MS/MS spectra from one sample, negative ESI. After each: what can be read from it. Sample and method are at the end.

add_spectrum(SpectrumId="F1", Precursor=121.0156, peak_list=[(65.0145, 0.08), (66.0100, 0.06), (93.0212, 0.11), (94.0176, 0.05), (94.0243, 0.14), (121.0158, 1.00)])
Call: Best ion formula, uncertain: C4HN4O-. The spectrum may be mixed. Retention 5.6 min. Energy setting: 40.
Peak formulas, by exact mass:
  65.0145 C3HN2- loss of CN2O
  121.0158 C4HN4O- precursor

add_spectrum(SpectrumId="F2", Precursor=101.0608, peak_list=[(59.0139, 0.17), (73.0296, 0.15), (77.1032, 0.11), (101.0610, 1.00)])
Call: Ion C5H9O2-, likely [M-H]- of C5H10O2; structure open. The spectrum may be mixed. Retention 5.6 min. Energy setting: 50.
Peak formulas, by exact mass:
  59.0139 C2H3O2- loss of C3H6
  73.0296 C3H5O2- loss of C2H4
  101.0610 C5H9O2- precursor
Possible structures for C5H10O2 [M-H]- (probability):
  2-methylcyclobutane-1,1-diol, CC1CCC1(O)O (28%)
  Ethyl propionate, CCOC(=O)CC (5%)
  not listed (67%)

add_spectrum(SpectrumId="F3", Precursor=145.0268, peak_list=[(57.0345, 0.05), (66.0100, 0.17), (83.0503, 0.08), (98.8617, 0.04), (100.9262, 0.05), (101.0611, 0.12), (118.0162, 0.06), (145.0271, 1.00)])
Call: Best ion formula, uncertain: C5HN6-. A better scan would help confirm this. Retention 5.6 min. Energy setting: 40.

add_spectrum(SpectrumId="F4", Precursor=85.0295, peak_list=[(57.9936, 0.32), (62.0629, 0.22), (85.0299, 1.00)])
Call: Ion formula C4H5O2-; adduct and structure open. Possibly formed in the source. The spectrum may be mixed. Retention 5.6 min. Energy setting: 10.

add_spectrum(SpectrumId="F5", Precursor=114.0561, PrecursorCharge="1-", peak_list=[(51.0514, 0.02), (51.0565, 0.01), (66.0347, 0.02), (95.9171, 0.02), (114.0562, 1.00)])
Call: Ion formula C5H8NO2-; adduct and structure open. Retention 5.6 min. Energy setting: 40.

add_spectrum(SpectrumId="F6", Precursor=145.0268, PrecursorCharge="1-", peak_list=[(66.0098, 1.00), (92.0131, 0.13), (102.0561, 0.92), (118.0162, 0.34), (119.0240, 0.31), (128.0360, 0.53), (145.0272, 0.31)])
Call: Best ion formula, uncertain: C5HN6-. A better scan would help confirm this. The spectrum may be mixed. Retention 5.6 min. Energy setting: 40.

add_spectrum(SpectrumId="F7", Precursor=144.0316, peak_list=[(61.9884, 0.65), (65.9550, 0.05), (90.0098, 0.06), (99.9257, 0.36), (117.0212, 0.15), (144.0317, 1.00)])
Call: Best ion formula, uncertain: C6H2N5-. Retention 5.6 min. Energy setting: 40.

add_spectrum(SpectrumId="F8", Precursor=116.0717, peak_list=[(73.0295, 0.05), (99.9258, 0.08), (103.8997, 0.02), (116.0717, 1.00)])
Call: Ion C5H10NO2-, likely [M-H]- of C5H11NO2; structure open. Retention 5.6 min. Energy setting: 30.

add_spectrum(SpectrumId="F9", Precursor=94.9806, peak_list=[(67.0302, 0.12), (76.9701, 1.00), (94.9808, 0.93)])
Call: Reads as inorganic or metal-containing ion. Retention 5.6 min. Energy setting: 40.

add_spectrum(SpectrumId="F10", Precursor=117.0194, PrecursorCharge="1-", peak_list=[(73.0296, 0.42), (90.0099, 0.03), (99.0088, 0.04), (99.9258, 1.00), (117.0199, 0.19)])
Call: Ion formula C4H5O4-; adduct and structure open. The spectrum may be mixed. Retention 5.6 min. Energy setting: 50.

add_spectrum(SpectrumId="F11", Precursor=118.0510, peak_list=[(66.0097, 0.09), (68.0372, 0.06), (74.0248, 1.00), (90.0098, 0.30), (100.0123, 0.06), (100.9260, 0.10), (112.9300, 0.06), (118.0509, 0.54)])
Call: Tentatively threonine, CC(O)C(N)C(=O)O (C4H9NO3, [M-H]-). Likely class: Carboxylic acids and derivatives. The spectrum may be mixed. Retention 5.6 min. Energy setting: 25.
Peak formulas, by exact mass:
  74.0248 C2H4NO2- loss of C2H4O
  118.0509 C4H8NO3- precursor
Possible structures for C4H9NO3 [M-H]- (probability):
  threonine, CC(O)C(N)C(=O)O (65%)
  1-amino-1,3-dihydroxybutan-2-one, CC(O)C(=O)C(N)O (5%)
  not listed (30%)

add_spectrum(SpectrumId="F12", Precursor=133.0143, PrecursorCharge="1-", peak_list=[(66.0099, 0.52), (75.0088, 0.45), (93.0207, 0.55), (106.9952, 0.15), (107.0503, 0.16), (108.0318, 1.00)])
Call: Ion C4H5O5-, likely [M-H]- of C4H6O5; structure open. Retention 5.6 min. Energy setting: 10.

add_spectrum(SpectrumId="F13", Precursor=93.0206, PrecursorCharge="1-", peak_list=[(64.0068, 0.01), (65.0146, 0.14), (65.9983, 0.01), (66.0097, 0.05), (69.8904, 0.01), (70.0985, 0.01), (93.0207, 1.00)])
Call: Ion C3HN4-, likely [M-H]- of C3H2N4; structure open. Retention 5.6 min. Energy setting: 40.

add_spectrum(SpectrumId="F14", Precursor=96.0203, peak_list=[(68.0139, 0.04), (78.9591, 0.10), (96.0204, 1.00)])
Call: Best ion formula, uncertain: C3H2N3O-. A better scan would help confirm this. Retention 5.7 min. Energy setting: 40.

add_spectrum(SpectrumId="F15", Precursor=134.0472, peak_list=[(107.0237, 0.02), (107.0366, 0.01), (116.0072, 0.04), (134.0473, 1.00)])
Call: Ion formula C5H4N5-; adduct and structure open. Retention 5.7 min. Energy setting: 10.

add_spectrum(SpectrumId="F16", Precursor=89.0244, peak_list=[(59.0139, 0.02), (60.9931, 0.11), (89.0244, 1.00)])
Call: Tentatively Dihydroxyacetone, O=C(CO)CO (C3H6O3, [M-H]-). Retention 5.7 min. Energy setting: 30.
Peak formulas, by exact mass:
  59.0139 C2H3O2- loss of CH2O
  60.9931 CHO3- loss of C2H4
  89.0244 C3H5O3- precursor
Possible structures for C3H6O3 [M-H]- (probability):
  Dihydroxyacetone, O=C(CO)CO (53%)
  Lactic acid, CC(O)C(=O)O (15%)
  3-hydroxypropionic acid, O=C(O)CCO (7%)
  not listed (25%)

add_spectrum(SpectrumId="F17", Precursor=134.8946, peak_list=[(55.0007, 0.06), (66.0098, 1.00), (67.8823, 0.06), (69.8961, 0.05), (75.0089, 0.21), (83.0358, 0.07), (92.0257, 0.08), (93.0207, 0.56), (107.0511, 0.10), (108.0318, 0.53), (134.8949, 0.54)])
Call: Unknown. The spectrum may be mixed. Retention 5.7 min. Energy setting: 40.

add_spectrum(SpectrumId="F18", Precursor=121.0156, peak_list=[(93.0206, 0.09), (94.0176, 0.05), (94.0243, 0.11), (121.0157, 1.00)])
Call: Best ion formula, uncertain: C4HN4O-. The spectrum may be mixed. Retention 5.7 min. Energy setting: 40.

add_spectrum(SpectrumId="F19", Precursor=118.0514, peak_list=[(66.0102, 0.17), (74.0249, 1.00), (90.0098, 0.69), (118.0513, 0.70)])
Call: Tentatively threonine, CC(O)C(N)C(=O)O (C4H9NO3, [M-H]-). Likely class: Carboxylic acids and derivatives. The spectrum may be mixed. Retention 5.7 min. Energy setting: 25.
Peak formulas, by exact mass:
  66.0102 C4H2O-•
  74.0249 C2H4NO2- loss of C2H4O
  118.0513 C4H8NO3- precursor
Possible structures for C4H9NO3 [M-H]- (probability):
  threonine, CC(O)C(N)C(=O)O (66%)
  1-amino-1,3-dihydroxybutan-2-one, CC(O)C(=O)C(N)O (5%)
  not listed (29%)

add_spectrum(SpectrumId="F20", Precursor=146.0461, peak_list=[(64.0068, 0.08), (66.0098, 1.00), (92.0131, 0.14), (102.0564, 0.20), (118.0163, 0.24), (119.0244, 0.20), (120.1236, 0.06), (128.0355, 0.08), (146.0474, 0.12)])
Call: Ion formula C5H8NO4-; adduct and structure open. Retention 5.7 min. Energy setting: 50.

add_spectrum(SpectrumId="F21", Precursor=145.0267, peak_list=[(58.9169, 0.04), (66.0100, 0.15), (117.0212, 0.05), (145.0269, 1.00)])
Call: Ion C5HN6-, likely [M-H]- of C5H2N6; structure open. Retention 5.7 min. Energy setting: 40.

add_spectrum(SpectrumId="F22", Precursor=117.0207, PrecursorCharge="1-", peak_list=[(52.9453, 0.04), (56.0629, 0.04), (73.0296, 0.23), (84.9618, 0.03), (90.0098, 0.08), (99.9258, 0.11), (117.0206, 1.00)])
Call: Ion formula C5HN4-; adduct and structure open. Possibly formed in the source. Retention 5.7 min. Energy setting: 40.

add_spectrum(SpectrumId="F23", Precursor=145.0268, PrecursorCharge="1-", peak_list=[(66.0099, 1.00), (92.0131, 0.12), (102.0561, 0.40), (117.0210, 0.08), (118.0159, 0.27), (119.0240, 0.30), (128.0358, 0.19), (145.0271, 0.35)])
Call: Best ion formula, uncertain: C5HN6-. A better scan would help confirm this. Retention 5.7 min. Energy setting: 40.

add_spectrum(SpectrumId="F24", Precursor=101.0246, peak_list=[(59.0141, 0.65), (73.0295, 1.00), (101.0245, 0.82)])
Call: Ion formula C4H5O3-; adduct and structure open. A better scan would help confirm this. Retention 5.7 min. Energy setting: 40.
Peak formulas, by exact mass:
  59.0141 C2H3O2- loss of C2H2O
  73.0295 C3H5O2- loss of CO
  101.0245 C4H5O3- precursor

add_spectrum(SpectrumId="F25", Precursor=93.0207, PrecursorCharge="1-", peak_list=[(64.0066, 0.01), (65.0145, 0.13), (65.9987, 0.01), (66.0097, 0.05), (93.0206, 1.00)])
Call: Ion C3HN4-, likely [M-H]- of C3H2N4; structure open. Retention 5.7 min. Energy setting: 40.

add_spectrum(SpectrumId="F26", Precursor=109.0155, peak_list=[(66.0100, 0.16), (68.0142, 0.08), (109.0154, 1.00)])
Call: Ion C3HN4O-, likely [M-H]- of C3H2N4O; structure open. A better scan would help confirm this. Retention 5.7 min. Energy setting: 40.

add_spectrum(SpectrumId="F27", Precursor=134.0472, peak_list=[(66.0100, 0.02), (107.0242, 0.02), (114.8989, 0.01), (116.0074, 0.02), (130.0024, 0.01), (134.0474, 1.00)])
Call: Ion formula C5H4N5-; adduct and structure open. Retention 5.7 min. Energy setting: 10.

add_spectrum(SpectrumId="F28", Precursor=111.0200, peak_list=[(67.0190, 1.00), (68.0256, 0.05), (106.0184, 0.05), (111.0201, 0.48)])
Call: Ion C4H3N2O2-, likely [M-H]- of C4H4N2O2; structure open. The spectrum may be mixed. Retention 5.8 min. Energy setting: 30.

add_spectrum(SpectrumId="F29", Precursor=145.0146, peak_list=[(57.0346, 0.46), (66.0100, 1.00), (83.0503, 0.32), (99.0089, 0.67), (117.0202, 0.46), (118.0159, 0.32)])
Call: Best ion formula, uncertain: C5H5O5-. A better scan would help confirm this. The spectrum may be mixed. Retention 5.8 min. Energy setting: 40.

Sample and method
Acquired on: Thermo Orbitrap Exploris 120
Run type: pooled QC
This injection: material: Tumor cells; chromatography: HILIC; Atlantis Premier BEH Z-HILIC Column (2.1 × 100 mm, 1.7 μm)
Project: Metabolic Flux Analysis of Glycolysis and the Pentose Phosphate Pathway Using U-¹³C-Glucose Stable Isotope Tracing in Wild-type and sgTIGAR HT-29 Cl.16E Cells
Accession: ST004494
